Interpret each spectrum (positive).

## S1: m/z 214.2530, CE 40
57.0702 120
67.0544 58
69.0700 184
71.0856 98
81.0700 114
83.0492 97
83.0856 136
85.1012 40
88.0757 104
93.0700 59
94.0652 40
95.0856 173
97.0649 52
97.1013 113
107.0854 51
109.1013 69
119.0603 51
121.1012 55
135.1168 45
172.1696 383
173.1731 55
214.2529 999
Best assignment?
Tentative composition C14H32N+. tR 9.7 min.

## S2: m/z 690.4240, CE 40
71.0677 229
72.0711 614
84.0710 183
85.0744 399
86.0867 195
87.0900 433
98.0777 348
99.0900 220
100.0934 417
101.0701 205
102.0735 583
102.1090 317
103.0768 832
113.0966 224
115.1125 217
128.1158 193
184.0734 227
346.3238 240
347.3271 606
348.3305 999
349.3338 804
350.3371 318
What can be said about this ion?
By mass alone: 113.0966 C7H13O+. tR 9.7 min.

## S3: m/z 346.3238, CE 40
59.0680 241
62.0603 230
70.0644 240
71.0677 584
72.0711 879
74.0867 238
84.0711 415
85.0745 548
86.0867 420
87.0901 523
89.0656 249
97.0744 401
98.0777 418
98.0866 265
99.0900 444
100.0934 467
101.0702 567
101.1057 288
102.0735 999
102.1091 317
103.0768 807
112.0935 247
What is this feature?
By mass alone: 62.0603 C2H8NO+. tR 9.7 min.

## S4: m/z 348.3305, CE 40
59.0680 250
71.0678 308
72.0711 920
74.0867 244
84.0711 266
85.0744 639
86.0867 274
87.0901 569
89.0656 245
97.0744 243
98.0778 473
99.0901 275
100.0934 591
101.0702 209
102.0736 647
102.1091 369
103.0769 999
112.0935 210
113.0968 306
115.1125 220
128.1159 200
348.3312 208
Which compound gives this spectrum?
No annotation. tR 9.7 min.

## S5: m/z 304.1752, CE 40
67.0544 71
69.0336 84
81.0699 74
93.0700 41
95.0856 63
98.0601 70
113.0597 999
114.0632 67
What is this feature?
Tentatively C=C(C)C(=O)OCCOCCOCCOC(=O)C(=C)C (C14H22O6, [M+NH4]+). tR 9.6 min.
Peaks: 113.0597 C6H9O2+ (C8H17NO4 lost); 95.0856 C7H11+; 93.0700 C7H9+; 81.0699 C6H9+; 69.0336 C4H5O+; 67.0544 C5H7+
Candidates for C14H22O6 [M+NH4]+, with the chance of each: C=C(C)C(=O)OCCOCCOCCOC(=O)C(=C)C 0.69; none of these 0.31

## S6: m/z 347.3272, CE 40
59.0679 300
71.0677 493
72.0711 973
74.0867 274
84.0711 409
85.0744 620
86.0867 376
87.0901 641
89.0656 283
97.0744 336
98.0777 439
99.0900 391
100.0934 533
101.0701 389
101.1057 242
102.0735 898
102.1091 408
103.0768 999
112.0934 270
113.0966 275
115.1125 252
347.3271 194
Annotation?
Not annotated. tR 9.7 min.

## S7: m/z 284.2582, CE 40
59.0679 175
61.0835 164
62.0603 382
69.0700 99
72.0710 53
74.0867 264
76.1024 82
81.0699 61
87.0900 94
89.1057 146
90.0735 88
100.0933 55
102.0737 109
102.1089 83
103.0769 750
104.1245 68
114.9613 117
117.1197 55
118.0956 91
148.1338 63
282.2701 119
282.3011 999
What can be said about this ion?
By mass alone: 81.0699 C6H9+, 69.0700 C5H9+, 62.0603 C2H8NO+. tR 9.7 min.

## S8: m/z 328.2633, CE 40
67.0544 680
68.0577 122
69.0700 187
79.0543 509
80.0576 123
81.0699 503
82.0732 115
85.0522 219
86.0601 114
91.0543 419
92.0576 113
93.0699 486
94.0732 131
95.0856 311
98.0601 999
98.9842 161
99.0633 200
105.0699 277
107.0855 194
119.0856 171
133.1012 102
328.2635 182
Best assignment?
By mass alone: 133.1012 C10H13+, 119.0856 C9H11+, 107.0855 C8H11+, 105.0699 C8H9+, 98.0601 C5H8NO+, 95.0856 C7H11+, 93.0699 C7H9+, 91.0543 C7H7+, 86.0601 C4H8NO+, 81.0699 C6H9+, 79.0543 C6H7+, 69.0700 C5H9+, 67.0544 C5H7+. tR 9.7 min.

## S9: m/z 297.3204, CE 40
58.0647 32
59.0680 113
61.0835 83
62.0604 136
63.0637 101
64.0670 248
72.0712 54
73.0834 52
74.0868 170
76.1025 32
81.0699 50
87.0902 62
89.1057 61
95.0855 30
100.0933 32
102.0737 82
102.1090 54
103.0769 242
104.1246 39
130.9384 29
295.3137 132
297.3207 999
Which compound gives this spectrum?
By mass alone: 95.0855 C7H11+, 81.0699 C6H9+, 62.0604 C2H8NO+, 58.0647 C3H8N+. tR 9.7 min.

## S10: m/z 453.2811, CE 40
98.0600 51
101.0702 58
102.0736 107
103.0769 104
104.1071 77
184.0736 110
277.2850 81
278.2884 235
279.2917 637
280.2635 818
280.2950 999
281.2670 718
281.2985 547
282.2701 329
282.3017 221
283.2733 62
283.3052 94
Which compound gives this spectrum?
By mass alone: 104.1071 C5H14NO+, 98.0600 C5H8NO+. tR 9.6 min.

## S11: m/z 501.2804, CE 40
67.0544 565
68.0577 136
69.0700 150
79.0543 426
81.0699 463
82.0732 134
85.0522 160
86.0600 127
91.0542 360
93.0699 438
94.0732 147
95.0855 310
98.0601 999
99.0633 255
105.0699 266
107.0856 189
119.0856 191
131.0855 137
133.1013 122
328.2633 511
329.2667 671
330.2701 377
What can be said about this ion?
By mass alone: 133.1013 C10H13+, 131.0855 C10H11+, 119.0856 C9H11+, 107.0856 C8H11+, 105.0699 C8H9+, 98.0601 C5H8NO+, 95.0855 C7H11+, 93.0699 C7H9+, 91.0542 C7H7+, 86.0600 C4H8NO+, 81.0699 C6H9+, 79.0543 C6H7+, 69.0700 C5H9+, 67.0544 C5H7+. tR 9.7 min.

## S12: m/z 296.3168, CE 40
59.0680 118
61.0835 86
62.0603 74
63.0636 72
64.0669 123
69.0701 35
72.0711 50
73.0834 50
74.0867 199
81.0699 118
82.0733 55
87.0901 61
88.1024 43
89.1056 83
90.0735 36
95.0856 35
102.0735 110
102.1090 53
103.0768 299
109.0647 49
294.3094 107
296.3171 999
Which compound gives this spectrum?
By mass alone: 95.0856 C7H11+, 81.0699 C6H9+, 69.0701 C5H9+, 62.0603 C2H8NO+. tR 9.7 min.

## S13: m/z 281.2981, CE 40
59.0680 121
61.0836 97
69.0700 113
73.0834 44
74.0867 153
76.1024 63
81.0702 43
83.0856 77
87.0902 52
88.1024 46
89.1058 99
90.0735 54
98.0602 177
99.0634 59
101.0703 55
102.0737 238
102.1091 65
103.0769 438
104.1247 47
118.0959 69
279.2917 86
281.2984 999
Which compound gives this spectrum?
By mass alone: 81.0702 C6H9+, 69.0700 C5H9+. tR 9.6 min.

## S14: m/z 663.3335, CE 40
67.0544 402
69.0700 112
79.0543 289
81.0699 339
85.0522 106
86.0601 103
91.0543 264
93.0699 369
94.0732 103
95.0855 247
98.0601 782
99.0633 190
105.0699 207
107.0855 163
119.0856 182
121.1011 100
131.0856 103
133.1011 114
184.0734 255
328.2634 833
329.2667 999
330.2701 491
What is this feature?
By mass alone: 133.1011 C10H13+, 131.0856 C10H11+, 121.1011 C9H13+, 119.0856 C9H11+, 107.0855 C8H11+, 105.0699 C8H9+, 98.0601 C5H8NO+, 95.0855 C7H11+, 93.0699 C7H9+, 91.0543 C7H7+, 86.0601 C4H8NO+, 81.0699 C6H9+, 79.0543 C6H7+, 69.0700 C5H9+, 67.0544 C5H7+. tR 9.7 min.

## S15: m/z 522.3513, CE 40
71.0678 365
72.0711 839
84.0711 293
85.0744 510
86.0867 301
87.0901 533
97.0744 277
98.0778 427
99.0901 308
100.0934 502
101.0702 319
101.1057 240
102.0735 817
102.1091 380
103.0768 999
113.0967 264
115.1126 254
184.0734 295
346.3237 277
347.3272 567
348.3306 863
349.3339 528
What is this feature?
No annotation. tR 9.7 min.

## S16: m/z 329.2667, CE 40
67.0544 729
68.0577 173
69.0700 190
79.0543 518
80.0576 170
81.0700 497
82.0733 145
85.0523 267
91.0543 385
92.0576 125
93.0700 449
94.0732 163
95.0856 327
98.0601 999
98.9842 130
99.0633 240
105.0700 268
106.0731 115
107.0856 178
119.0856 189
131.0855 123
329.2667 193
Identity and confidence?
Ion C22H34NO+, likely [M+H]+ of C22H33NO; structure open. What was isolated is the M+1 isotope of that ion. tR 9.7 min.

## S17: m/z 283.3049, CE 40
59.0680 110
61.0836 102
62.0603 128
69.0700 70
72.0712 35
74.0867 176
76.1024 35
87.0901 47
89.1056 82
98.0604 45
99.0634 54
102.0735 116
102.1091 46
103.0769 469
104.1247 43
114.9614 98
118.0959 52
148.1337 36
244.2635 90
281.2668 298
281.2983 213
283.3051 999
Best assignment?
By mass alone: 69.0700 C5H9+, 62.0603 C2H8NO+. tR 9.6 min.

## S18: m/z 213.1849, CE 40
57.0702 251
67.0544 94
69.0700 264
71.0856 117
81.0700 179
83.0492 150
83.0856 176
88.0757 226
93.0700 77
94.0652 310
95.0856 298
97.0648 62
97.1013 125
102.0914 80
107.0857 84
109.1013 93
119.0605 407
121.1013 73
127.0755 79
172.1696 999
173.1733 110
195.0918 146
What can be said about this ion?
Tentative composition C13H25O2+. Some main peaks are unassigned, so the spectrum may be mixed. tR 9.7 min.

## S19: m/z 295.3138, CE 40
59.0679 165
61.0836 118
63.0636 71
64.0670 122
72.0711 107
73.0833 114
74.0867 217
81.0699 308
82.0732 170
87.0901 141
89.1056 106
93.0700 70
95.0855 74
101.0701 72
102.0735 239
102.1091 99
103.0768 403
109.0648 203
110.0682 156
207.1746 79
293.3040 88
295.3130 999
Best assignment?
By mass alone: 95.0855 C7H11+, 93.0700 C7H9+, 81.0699 C6H9+. The spectrum may be mixed. tR 9.7 min.

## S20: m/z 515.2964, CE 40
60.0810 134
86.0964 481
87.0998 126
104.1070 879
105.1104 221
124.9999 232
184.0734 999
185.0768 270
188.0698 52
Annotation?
By mass alone: 104.1070 C5H14NO+, 86.0964 C5H12N+, 60.0810 C3H10N+. tR 9.6 min.

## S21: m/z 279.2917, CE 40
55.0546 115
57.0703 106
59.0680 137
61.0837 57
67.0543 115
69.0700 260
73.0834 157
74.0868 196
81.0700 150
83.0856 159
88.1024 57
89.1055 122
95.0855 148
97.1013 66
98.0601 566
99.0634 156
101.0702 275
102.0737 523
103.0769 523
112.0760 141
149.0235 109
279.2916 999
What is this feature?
By mass alone: 69.0700 C5H9+, 67.0543 C5H7+, 57.0703 C4H9+, 55.0546 C4H7+. tR 9.6 min.

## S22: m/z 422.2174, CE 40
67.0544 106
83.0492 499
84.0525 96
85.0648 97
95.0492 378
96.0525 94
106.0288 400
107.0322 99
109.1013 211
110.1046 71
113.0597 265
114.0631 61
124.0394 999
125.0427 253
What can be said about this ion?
By mass alone: 124.0394 C6H6NO2+, 113.0597 C6H9O2+, 109.1013 C8H13+, 95.0492 C6H7O+, 85.0648 C5H9O+, 83.0492 C5H7O+, 67.0544 C5H7+. tR 9.7 min.

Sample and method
Source: Caenorhabditis elegans
Method: positive mode
Treatment: heat shock
Extract: Unfractionated
Title: Heatshock response of C. elegans using IROA (II)
